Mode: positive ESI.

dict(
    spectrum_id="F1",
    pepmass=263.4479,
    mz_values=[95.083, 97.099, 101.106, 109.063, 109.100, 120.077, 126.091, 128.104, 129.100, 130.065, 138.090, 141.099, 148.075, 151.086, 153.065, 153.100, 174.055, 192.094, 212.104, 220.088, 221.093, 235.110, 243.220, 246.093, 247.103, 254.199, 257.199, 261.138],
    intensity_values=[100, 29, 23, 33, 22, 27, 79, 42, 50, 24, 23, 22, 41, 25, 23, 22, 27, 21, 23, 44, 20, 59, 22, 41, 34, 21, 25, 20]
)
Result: Not annotated. Elutes at 321 s.

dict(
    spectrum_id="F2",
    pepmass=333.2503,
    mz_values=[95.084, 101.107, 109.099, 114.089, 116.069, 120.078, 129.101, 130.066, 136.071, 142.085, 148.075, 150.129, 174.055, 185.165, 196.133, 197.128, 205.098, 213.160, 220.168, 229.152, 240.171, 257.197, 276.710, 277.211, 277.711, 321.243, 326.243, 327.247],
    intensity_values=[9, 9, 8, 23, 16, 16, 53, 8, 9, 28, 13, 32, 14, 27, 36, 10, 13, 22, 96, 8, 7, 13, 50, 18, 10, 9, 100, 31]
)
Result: Fragments with one fitting formula: 116.069 C5H10NO2+, 101.107 C5H13N2+. Elutes at 341 s.

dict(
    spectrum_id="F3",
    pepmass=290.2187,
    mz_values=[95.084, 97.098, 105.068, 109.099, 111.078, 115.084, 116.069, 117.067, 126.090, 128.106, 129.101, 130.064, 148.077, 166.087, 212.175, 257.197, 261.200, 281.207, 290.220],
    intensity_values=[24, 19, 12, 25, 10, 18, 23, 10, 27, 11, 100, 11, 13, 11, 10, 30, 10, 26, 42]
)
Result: Fragments with one fitting formula: 115.084 C5H11N2O+. Elutes at 325 s.

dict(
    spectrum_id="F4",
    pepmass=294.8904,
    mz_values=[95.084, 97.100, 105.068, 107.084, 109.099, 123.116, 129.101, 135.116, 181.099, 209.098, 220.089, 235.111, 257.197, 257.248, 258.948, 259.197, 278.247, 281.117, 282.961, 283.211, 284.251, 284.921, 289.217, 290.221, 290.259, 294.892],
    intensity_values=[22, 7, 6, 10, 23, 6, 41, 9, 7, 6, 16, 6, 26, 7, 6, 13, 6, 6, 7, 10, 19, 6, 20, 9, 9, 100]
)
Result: Unknown. Elutes at 319 s.

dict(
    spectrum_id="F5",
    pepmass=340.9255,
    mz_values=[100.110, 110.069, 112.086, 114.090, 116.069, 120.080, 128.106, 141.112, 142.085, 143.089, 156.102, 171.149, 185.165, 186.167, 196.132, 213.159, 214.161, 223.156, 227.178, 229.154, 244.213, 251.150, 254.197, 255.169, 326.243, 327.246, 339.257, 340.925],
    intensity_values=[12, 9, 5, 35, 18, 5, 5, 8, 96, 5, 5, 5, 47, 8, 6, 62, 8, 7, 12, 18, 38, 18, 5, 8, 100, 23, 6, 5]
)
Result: Fragments with one fitting formula: 116.069 C5H10NO2+, 100.110 C6H14N+. Elutes at 320 s.

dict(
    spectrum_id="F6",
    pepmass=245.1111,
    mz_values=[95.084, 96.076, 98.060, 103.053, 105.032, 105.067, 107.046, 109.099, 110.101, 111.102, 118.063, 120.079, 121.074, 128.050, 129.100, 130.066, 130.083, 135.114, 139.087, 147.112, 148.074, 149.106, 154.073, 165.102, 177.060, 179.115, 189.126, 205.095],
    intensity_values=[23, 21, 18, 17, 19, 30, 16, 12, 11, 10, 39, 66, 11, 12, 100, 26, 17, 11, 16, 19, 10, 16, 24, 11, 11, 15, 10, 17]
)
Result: Ranked ion formulas (unconfirmed): C10H17N2O5+, score 0.35. Elutes at 339 s.

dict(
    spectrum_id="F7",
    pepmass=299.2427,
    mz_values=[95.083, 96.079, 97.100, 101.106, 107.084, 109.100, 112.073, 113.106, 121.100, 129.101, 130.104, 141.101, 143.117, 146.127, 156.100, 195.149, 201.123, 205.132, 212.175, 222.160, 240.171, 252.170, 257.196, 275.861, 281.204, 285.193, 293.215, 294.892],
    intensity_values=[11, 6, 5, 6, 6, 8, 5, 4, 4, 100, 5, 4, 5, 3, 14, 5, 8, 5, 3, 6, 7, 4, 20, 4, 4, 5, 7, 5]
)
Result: Mass differences fit C3H6 to 257.196. Fragments with one fitting formula: 101.106 C5H13N2+, 97.100 C7H13+. Ranked ion formulas (unconfirmed): C15H31N4O2+, score 0.18. Elutes at 368 s.

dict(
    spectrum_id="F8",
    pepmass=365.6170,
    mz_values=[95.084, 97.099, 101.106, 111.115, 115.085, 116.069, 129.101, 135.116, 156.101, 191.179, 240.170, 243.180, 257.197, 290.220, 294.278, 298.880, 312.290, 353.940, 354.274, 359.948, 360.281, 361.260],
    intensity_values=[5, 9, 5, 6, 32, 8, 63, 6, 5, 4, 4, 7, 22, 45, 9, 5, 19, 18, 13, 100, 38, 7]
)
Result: Fragments with one fitting formula: 116.069 C5H10NO2+, 115.085 C5H11N2O+, 111.115 C8H15+, 97.099 C7H13+. Elutes at 358 s.

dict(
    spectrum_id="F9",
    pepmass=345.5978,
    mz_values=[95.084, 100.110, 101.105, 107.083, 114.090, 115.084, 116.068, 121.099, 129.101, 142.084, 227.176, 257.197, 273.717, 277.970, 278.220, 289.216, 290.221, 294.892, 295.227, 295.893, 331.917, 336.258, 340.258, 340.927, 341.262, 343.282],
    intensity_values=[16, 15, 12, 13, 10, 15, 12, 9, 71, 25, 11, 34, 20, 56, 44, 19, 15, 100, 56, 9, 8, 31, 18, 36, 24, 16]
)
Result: Fragments with one fitting formula: 116.068 C5H10NO2+, 115.084 C5H11N2O+, 101.105 C5H13N2+, 100.110 C6H14N+. Elutes at 354 s.

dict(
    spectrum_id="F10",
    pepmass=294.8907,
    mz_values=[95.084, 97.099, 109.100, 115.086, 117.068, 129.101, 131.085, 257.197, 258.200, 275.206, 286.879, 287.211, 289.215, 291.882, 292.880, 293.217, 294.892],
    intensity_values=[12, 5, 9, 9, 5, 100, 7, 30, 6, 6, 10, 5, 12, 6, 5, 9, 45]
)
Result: No confident match or formula. Elutes at 355 s.

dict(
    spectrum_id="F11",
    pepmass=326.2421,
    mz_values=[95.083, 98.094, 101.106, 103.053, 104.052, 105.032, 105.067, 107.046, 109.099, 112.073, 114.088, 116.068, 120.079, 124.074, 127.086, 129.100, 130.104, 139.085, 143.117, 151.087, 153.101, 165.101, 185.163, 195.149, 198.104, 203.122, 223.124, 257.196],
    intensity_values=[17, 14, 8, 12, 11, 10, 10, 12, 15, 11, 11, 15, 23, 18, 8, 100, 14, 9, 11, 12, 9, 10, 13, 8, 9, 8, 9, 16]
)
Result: Fragments with one fitting formula: 116.068 C5H10NO2+, 101.106 C5H13N2+, 98.094 C6H12N+. Ranked ion formulas (unconfirmed): C17H32N3O3+, score 0.30. Elutes at 342 s.

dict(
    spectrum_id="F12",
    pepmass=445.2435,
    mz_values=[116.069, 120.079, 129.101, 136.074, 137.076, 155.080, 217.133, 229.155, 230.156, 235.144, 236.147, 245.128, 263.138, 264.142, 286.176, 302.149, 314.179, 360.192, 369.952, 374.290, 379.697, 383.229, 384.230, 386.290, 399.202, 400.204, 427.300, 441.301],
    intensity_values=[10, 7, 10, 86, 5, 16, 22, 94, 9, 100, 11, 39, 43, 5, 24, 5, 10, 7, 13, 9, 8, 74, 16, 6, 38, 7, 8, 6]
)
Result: Mass differences fit C2H6O to 399.202. Fragments with one fitting formula: 116.069 C5H10NO2+. Ranked ion formulas (unconfirmed): C23H33N4O5+, score 0.08. Elutes at 361 s.

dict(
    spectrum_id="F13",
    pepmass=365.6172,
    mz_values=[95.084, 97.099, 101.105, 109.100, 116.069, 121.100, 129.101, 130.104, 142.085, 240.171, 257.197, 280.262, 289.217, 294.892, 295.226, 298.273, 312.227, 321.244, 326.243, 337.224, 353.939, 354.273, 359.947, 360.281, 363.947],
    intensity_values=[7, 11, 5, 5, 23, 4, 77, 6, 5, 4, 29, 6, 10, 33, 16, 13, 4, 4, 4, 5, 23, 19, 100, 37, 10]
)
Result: Fragments with one fitting formula: 116.069 C5H10NO2+, 101.105 C5H13N2+, 97.099 C7H13+. Elutes at 328 s.

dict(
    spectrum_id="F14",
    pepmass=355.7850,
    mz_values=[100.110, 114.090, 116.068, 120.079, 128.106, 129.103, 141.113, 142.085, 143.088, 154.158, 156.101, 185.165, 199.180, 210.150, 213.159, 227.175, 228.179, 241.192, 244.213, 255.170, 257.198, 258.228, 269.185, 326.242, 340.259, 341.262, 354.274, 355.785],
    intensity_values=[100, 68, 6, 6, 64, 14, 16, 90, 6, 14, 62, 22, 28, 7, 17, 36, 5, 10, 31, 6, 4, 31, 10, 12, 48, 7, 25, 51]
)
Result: Fragments with one fitting formula: 154.158 C10H20N+, 116.068 C5H10NO2+, 100.110 C6H14N+. Elutes at 343 s.

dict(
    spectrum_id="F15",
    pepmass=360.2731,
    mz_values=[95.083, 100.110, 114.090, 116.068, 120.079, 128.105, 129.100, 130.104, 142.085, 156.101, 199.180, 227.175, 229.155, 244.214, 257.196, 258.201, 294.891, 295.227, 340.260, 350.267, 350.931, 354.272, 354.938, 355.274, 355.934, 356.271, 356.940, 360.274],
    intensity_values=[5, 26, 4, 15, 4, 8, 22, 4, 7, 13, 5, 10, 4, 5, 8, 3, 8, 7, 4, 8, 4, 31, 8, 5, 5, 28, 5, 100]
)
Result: Fragments with one fitting formula: 116.068 C5H10NO2+, 100.110 C6H14N+. Elutes at 350 s.

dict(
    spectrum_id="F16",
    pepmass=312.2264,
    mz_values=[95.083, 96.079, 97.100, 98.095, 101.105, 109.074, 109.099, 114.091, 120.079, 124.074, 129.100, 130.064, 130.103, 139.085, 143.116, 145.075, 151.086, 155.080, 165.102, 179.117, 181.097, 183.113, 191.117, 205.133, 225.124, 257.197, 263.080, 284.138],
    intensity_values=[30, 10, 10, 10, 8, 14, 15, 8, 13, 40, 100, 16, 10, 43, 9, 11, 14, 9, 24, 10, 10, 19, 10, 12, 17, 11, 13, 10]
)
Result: Fragments with one fitting formula: 101.105 C5H13N2+, 98.095 C6H12N+, 97.100 C7H13+. Ranked ion formulas (unconfirmed): C16H30N3O3+, score 0.26. Elutes at 346 s.

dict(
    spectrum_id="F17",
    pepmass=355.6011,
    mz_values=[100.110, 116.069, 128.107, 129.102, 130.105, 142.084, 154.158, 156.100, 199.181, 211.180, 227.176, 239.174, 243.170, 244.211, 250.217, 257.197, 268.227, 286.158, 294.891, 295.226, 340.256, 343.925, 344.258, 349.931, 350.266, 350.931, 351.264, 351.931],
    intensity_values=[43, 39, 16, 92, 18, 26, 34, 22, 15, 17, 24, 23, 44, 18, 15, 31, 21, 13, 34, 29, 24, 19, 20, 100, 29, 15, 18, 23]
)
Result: Fragments with one fitting formula: 154.158 C10H20N+, 116.069 C5H10NO2+, 100.110 C6H14N+. Elutes at 332 s.

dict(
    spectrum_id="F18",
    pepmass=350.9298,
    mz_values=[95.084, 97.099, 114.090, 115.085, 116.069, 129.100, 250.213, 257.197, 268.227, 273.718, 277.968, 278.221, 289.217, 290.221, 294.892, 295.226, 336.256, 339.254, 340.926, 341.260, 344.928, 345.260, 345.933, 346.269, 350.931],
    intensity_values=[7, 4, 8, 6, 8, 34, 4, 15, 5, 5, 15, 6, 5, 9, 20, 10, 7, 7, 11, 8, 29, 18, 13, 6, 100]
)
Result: Fragments with one fitting formula: 116.069 C5H10NO2+, 115.085 C5H11N2O+, 97.099 C7H13+. Elutes at 352 s.

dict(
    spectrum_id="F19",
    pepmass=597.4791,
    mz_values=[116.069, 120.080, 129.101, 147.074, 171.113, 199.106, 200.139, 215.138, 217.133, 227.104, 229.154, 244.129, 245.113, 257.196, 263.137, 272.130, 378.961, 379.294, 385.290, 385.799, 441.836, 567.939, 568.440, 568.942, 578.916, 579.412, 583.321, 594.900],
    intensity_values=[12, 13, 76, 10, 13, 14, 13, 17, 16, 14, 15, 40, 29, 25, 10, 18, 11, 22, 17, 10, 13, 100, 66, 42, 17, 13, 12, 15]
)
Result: Fragments with one fitting formula: 147.074 C5H11N2O3+, 116.069 C5H10NO2+. Elutes at 369 s.

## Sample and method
Species: Xenorhabdus
Acquired on: impact
Preparation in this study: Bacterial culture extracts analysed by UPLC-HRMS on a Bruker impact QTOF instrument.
Dataset: Xenorhabdus Photorhabdus GoetheUni
